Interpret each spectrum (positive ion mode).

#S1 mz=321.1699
321.170 100 C18H25O5+ (precursor)
303.196 25
303.160 62 C18H23O4+ (H2O lost)
285.149 24 C18H21O3+ (2 H2O lost)
275.164 30 C17H23O3+ (CH2O2 lost)
261.150 37 C16H21O3+ (C2H4O2 lost)
257.154 32 C17H21O2+ (CH2O2 + H2O lost)
243.138 36 C16H19O2+ (C2H6O3 lost)
201.128 27 C14H17O+
193.123 32 C12H17O2+
173.133 30 C13H17+
159.117 23 C12H15+
157.101 25 C12H13+
155.107 30 C9H15O2+
151.076 42 C9H11O2+
145.101 25 C11H13+
107.086 31 C8H11+
95.086 29 C7H11+
Interpretation: Ion C18H25O5+, likely [M+H]+ of C18H24O5; structure open. Estimated probability 0.87. Eluted at 7.9 min.

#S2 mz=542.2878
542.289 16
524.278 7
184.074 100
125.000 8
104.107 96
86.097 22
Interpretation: Ranked ion formulas (unconfirmed): C27H45NO8P+, score 0.85. Assuming C27H45NO8P+: assigned ions: 524.278 C27H43NO7P+, 184.074 C5H15NO4P+, 125.000 C2H6O4P+, 104.107 C5H14NO+, 86.097 C5H12N+. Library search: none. Eluted at 7.9 min.

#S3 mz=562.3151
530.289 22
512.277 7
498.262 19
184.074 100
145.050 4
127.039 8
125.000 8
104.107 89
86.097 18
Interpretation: Mass differences fit CH4O to 530.289. Fragments with one fitting formula: 127.039 C6H7O3+, 104.107 C5H14NO+, 86.097 C5H12N+. Commonly read as 104.107 (choline), though other structures fit. Ranked ion formulas (unconfirmed): C27H49NO9P+, score 0.46. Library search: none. Eluted at 8.0 min.

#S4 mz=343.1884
343.190 18 C14H32O7P+ (precursor)
243.099 96 C8H20O6P+
199.073 28 C6H16O5P+
187.037 11 C4H12O6P+
169.026 7 C4H10O5P+
143.011 83 C2H8O5P+
125.000 34 C2H6O4P+
101.096 38 C6H13O+
98.984 100 H4O4P+
89.060 13 C4H9O2+
83.086 45 C6H11+
Interpretation: [M+H]+ of C14H31O7P; best candidate, uncertain: bis(2-butoxyethyl) 2-hydroxyethyl phosphate, CCCCOCCOP(=O)(OCCO)OCCOCCCC. Likely class: Organic phosphoric acids and derivatives. Estimated probability 0.63. Eluted at 8.0 min.
Possible structures for C14H31O7P [M+H]+ (probability): bis(2-butoxyethyl) 2-hydroxyethyl phosphate, CCCCOCCOP(=O)(OCCO)OCCOCCCC: 0.63; CCCCOCCOCCOP(=O)(O)OCCOCCCC (in silico): 0.05; not listed: 0.32

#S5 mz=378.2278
343.154 4
325.155 6
223.133 41 C13H19O3+ from *C(C)(C)c1ccc(OCCOCCO)cc1
179.107 100 C11H15O2+ from *C(C)(C)c1ccc(OCCO)cc1
135.081 47 C9H11O+
Interpretation: Likely CC(C)(c1ccc(OCCO)cc1)c1ccc(OCCOCCO)cc1 (C21H28O5, [M+NH4]+). Likely class: Benzene and substituted derivatives. Estimated probability 0.79. Eluted at 8.0 min.
Possible structures for C21H28O5 [M+NH4]+ (probability): CC(C)(c1ccc(OCCO)cc1)c1ccc(OCCOCCO)cc1: 0.79; not listed: 0.21

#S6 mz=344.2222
344.223 92 C21H30NO3+ (precursor)
273.163 11
244.103 16
243.099 11
225.112 39
207.102 94 C12H15O3+
202.123 19 C13H16NO+
185.096 84 C13H13O+
179.107 16 C11H15O2+
175.112 15 C12H15O+
165.091 100 C10H13O2+
157.101 22 C12H13+
143.011 19
137.096 17 C9H13O+
133.101 12 C10H13+
119.086 10 C9H11+
98.984 24
98.060 17 C5H8NO+
Interpretation: Ion C21H30NO3+, likely [M+H]+ of C21H29NO3; structure open. Estimated probability 0.70. Eluted at 8.1 min.

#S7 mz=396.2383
379.213 45
379.175 100
361.202 99 C21H29O5+ (H2O + NH3 lost)
361.164 87
347.186 48 C20H27O5+ (CH7NO lost)
347.149 48
343.191 43 C21H27O4+ (2 H2O + NH3 lost)
333.170 76 C19H25O5+ (C2H9NO lost)
329.175 45 C20H25O4+ (CH9NO2 lost)
301.180 44 C19H25O3+ (C2H9NO3 lost)
301.144 51 C18H21O4+ (C3H13NO2 lost)
287.164 47 C18H23O3+
165.091 54 C10H13O2+
129.091 42 C7H13O2+
121.102 40 C9H13+
107.086 41 C8H11+
95.049 41 C6H7O+
83.049 60 C5H7O+
Interpretation: Ion C21H34NO6+, likely [M+NH4]+ of C21H30O6; structure open. Estimated probability 0.98. Eluted at 8.1 min.

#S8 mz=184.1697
184.169 100 C11H22NO+ (precursor)
167.143 39 C11H19O+ (NH3 lost)
149.133 57 C11H17+ (H2O + NH3 lost)
141.139 16
139.123 12
121.102 14 C9H13+ (C2H9NO lost)
114.092 16 C6H12NO+ (C5H10 lost)
113.107 81
111.081 13 C7H11O+ (C4H11N lost)
107.086 17 C8H11+ (C3H11NO lost)
100.076 15 C5H10NO+ (C6H12 lost)
98.097 11 C6H12N+ (C5H10O lost)
97.065 13 C6H9O+ (C5H13N lost)
96.081 17 C6H10N+ (C5H12O lost)
95.086 13 C7H11+ (C4H11NO lost)
93.070 18 C7H9+ (C4H13NO lost)
83.086 38 C6H11+
81.070 12 C6H9+
Interpretation: Ion formula C11H22NO+; adduct and structure open. Estimated probability 1.00. Eluted at 8.2 min.
Possible structures for C11H23NO2 [M+H-H2O]+ (probability): 3-hydroxyundecanamide, CCCCCCCCC(O)CC(N)=O: 0.05; not listed: 0.95

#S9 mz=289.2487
271.170 24
245.175 10
244.191 21 C13H26NO3+ (C2H7N lost)
229.159 6
215.106 7
212.165 100 C12H22NO2+ (C3H11NO lost)
194.154 6 C12H20NO+ (C3H13NO2 lost)
187.112 8
167.143 6
166.159 7
159.117 7
151.076 14 C9H11O2+
149.133 10 C11H17+
145.102 6 C11H13+
135.081 7 C9H11O+
133.101 7 C10H13+
107.086 6 C8H11+
85.029 6 C4H5O2+
Interpretation: Tentative composition C15H33N2O3+. Estimated probability 0.64. Eluted at 8.2 min.

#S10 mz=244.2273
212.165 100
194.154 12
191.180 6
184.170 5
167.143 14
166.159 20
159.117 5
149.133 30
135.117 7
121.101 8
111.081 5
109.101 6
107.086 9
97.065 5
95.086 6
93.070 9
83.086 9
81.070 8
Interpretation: Ion formula C14H30NO2+; adduct and structure open. Some main peaks are unassigned, so the spectrum may be mixed. Eluted at 8.2 min.

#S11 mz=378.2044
361.164 21
343.166 100
325.155 25
307.190 15
297.162 28 C17H26ClO2+ (CH7NO3 lost)
289.180 59
271.170 23
261.185 64 C17H25O2+
243.175 27 C17H23O+
233.117 24
205.123 34 C13H17O2+
179.107 19 C11H15O2+
165.091 15 C10H13O2+
159.117 17 C12H15+
149.096 12 C10H13O+
121.101 20 C9H13+
109.101 14 C8H13+
107.086 14 C8H11+
Interpretation: Tentative composition C18H33ClNO5+. Estimated probability 0.76. Eluted at 8.2 min.

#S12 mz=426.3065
409.182 12
391.212 17
391.174 14
377.159 16
363.179 11
359.187 11
331.154 13
239.149 35 C10H23O6+
183.138 10 C11H19O2+
171.138 100 C10H19O2+
139.112 74 C9H15O+
133.086 27 C6H13O3+
121.101 23 C9H13+
99.044 20 C5H7O2+
95.086 11 C7H11+
93.070 13 C7H9+
89.060 34 C4H9O2+
81.070 15 C6H9+
Interpretation: Ion C20H44NO8+, likely [M+NH4]+ of C20H40O8; structure open. Estimated probability 0.88. Eluted at 8.2 min.

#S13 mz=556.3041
538.294 6 C28H45NO7P+ (H2O lost)
184.074 100 C5H15NO4P+
131.086 5 C10H11+
126.022 5
125.000 8 C2H6O4P+
104.107 88 C5H14NO+
93.070 5 C7H9+
91.054 6 C7H7+
86.097 20 C5H12N+
81.070 4 C6H9+
Interpretation: Ion C28H47NO8P+, likely [M+H]+ of C28H46NO8P; structure open. Likely class: Glycerophospholipids. Estimated probability 0.71. Eluted at 8.2 min.

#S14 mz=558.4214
233.175 15 C12H25O4+
184.074 5
175.133 41 C9H19O3+
117.091 100 C6H13O2+
115.076 13 C6H11O2+
99.080 5 C6H11O+
Interpretation: [M+NH4]+ of C27H56O10; best candidate, uncertain: PPG (9), CC(O)COC(C)COC(C)COC(C)COC(C)COC(C)COC(C)COC(C)COC(C)CO. Likely class: Organooxygen compounds. Estimated probability 0.66. Eluted at 8.3 min.
Possible structures for C27H56O10 [M+NH4]+ (probability): PPG (9), CC(O)COC(C)COC(C)COC(C)COC(C)COC(C)COC(C)COC(C)COC(C)CO: 0.66; not listed: 0.34

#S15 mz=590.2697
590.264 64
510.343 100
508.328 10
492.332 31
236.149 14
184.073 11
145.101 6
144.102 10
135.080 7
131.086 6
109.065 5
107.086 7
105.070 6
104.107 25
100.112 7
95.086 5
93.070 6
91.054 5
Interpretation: Fragments with one fitting formula: 145.101 C11H13+, 144.102 C7H14NO2+, 135.080 C9H11O+, 107.086 C8H11+, 105.070 C8H9+, 104.107 C5H14NO+, 100.112 C6H14N+, 95.086 C7H11+, 93.070 C7H9+, 91.054 C7H7+. Commonly read as 104.107 (choline), though other structures fit. Formula: undetermined. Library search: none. Eluted at 8.3 min.

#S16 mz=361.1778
289.180 78 C18H25O3+ (H5ClO2 lost)
271.170 43 C18H23O2+ (H7ClO3 lost)
261.185 100 C17H25O2+ (CH5ClO3 lost)
252.095 50
243.175 61 C17H23O+
235.169 71 C15H23O2+
233.117 42
217.159 43 C15H21O+
205.122 90
179.107 85 C11H15O2+
159.117 59 C12H15+
149.096 50 C10H13O+
133.101 45 C10H13+
121.101 73 C9H13+
109.101 47 C8H13+
107.086 69 C8H11+
95.086 41 C7H11+
93.070 41 C7H9+
Interpretation: Tentative composition C18H30ClO5+. Another ion of the same compound would help confirm this. Estimated probability 0.70. Eluted at 8.3 min.

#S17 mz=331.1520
331.152 100 C17H24NaO5+ (precursor)
313.180 10
271.170 5
257.154 4 C17H21O2+ (H3NaO3 lost)
183.135 48 C9H20NaO2+
183.100 51 C8H16NaO3+
171.005 10
161.096 4 C11H13O+
157.102 4 C12H13+
135.081 5 C9H11O+
131.085 4 C10H11+
119.086 5 C9H11+
109.065 4 C7H9O+
107.086 7 C8H11+
105.070 4 C8H9+
99.044 5 C5H7O2+
95.086 4 C7H11+
81.070 4 C6H9+
Interpretation: [M+Na]+ of C17H24O5; a weak lead is Mono-hydroxy-isononyl phthalate, CC(O)CCC(C)CCCOC(=O)c1ccccc1C(=O)O or something close to it. Estimated probability 0.54. Eluted at 8.3 min.

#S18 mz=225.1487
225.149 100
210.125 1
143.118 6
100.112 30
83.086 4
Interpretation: Ion formula C13H21O3+; adduct and structure open. This scan alone may not settle the call. Eluted at 8.4 min.

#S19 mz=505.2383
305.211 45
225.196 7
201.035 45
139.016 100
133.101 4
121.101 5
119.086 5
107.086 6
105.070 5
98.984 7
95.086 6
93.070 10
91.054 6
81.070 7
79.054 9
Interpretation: Fragments with one fitting formula: 119.086 C9H11+, 107.086 C8H11+, 95.086 C7H11+, 93.070 C7H9+, 91.054 C7H7+, 81.070 C6H9+, 79.054 C6H7+. Formula: undetermined. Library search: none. Eluted at 8.4 min.

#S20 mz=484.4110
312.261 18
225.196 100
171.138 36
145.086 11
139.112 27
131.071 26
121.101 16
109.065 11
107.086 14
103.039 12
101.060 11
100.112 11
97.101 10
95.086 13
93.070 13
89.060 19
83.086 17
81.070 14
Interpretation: Fragments with one fitting formula: 171.138 C10H19O2+, 145.086 C7H13O3+, 139.112 C9H15O+, 131.071 C6H11O3+, 121.101 C9H13+, 109.065 C7H9O+, 107.086 C8H11+, 103.039 C4H7O3+, 101.060 C5H9O2+, 100.112 C6H14N+, 97.101 C7H13+, 95.086 C7H11+, 93.070 C7H9+, 89.060 C4H9O2+, 83.086 C6H11+, 81.070 C6H9+. Commonly read as 89.060 (polyethylene glycol unit), though other structures fit. Ranked ion formulas (unconfirmed): C27H54N3O4+, score 0.28. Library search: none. Eluted at 8.4 min.

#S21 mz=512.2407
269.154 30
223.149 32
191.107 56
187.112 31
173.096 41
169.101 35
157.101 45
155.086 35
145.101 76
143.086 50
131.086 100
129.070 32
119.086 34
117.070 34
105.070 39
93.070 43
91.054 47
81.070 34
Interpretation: Ranked ion formulas (unconfirmed): C25H39NO8P+, score 0.51. The first would be C25H38NO8P as [M+H]+. Assuming C25H39NO8P+: assigned ions: 269.154 C18H21O2+, 223.149 C17H19+, 191.107 C12H15O2+, 187.112 C13H15O+, 173.096 C12H13O+, 169.101 C13H13+, 157.101 C12H13+, 155.086 C12H11+, 145.101 C11H13+, 143.086 C11H11+, 131.086 C10H11+, 129.070 C10H9+, 119.086 C9H11+, 117.070 C9H9+, 105.070 C8H9+, 93.070 C7H9+, 91.054 C7H7+, 81.070 C6H9+. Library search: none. Eluted at 8.4 min.

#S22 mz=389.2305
389.231 100 C21H34NaO5+ (precursor)
371.228 12
371.183 16
357.205 10
311.164 10
159.117 8 C12H15+
145.102 9 C11H13+
135.080 12 C9H11O+
133.101 9 C10H13+
121.101 9 C9H13+
119.085 9 C9H11+
109.101 10 C8H13+
107.086 10 C8H11+
105.070 10 C8H9+
95.086 10 C7H11+
95.049 8 C6H7O+
93.070 12 C7H9+
81.070 8 C6H9+
Interpretation: Ion C21H34NaO5+, likely [M+Na]+ of C21H34O5; structure open. Another ion of the same compound would help confirm this. Estimated probability 0.92. Eluted at 8.5 min.

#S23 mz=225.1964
225.196 100 C13H25N2O+ (precursor)
207.138 2
193.123 2
165.128 2 C11H17O+ (C2H8N2 lost)
165.091 2
151.112 3 C10H15O+ (C3H10N2 lost)
149.096 2
147.117 2 C11H15+ (C2H10N2O lost)
143.118 7 C7H15N2O+ from *NC(=O)NC1CCCCC1
107.086 2 C8H11+
100.112 38 C6H14N+ from *NC1CCCCC1
83.086 5 C6H11+ from *C1CCCCC1
Interpretation: Likely Dicyclohexylurea, O=C(NC1CCCCC1)NC1CCCCC1 (C13H24N2O, [M+H]+). Likely class: Organic carbonic acids and derivatives. Estimated probability 0.71. Eluted at 8.5 min.
Possible structures for C13H24N2O [M+H]+ (probability): Dicyclohexylurea, O=C(NC1CCCCC1)NC1CCCCC1: 0.71; not listed: 0.29

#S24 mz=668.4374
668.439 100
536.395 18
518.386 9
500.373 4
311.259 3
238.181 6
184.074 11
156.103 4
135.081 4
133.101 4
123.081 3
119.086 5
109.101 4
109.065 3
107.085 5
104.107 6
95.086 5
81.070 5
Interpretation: Mass differences fit C5H8O4 to 536.395. Fragments with one fitting formula: 135.081 C9H11O+, 133.101 C10H13+, 123.081 C8H11O+, 119.086 C9H11+, 109.101 C8H13+, 109.065 C7H9O+, 107.085 C8H11+, 104.107 C5H14NO+, 95.086 C7H11+, 81.070 C6H9+. Commonly read as 104.107 (choline), though other structures fit. Formula: undetermined. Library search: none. Eluted at 8.5 min.

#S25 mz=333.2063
333.207 69 C20H29O4+ (precursor)
315.196 51 C20H27O3+ (H2O lost)
315.159 28
301.144 51
297.185 27 C20H25O2+ (2 H2O lost)
273.149 25 C17H21O3+ (C3H8O lost)
259.948 100
217.087 28 C13H13O3+
213.128 26 C15H17O+
179.031 40
145.101 26 C11H13+
135.081 25 C9H11O+
119.086 30 C9H11+
109.065 27 C7H9O+
107.086 35 C8H11+
97.065 39 C6H9O+
93.070 25 C7H9+
81.070 30 C6H9+
Interpretation: Ion C20H29O4+, likely [M+H]+ of C20H28O4; structure open. Estimated probability 0.84. Eluted at 8.6 min.

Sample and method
Source given for the study: Ocean Environmental Samples
Mass spectrometer: Q Exactive
Run details: method: Q Exactive
Study: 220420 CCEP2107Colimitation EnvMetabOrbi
Tags: Ocean
